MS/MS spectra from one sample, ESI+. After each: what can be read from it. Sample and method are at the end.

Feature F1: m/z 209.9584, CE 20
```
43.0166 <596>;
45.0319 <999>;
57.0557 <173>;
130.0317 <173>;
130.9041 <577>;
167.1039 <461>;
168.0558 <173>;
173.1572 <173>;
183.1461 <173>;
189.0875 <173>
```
Unassigned. It comes off at 1348 s.

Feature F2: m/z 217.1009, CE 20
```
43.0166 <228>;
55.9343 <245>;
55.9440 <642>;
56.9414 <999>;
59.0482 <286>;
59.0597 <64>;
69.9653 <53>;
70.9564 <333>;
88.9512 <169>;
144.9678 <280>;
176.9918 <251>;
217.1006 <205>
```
Likely inorganic or metal-containing ion. A better scan would help confirm this. It comes off at 1358 s.

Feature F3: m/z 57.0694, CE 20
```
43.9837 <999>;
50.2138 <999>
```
Ion formula probably C4H9+. Possibly formed in the source. The spectrum may be mixed. It comes off at 1384 s.

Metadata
Source: Homo sapiens
Acquired on: Bruker TIMS tof MS
Study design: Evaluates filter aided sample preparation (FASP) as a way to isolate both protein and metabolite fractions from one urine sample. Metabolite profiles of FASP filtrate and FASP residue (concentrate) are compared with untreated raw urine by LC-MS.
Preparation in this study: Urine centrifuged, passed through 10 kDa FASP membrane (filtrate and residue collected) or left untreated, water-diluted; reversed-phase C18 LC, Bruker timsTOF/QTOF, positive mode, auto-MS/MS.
Material: urine
Extract: untreated raw urine
This injection: factor: Metabolite peak Area; sample source: Urine
Study: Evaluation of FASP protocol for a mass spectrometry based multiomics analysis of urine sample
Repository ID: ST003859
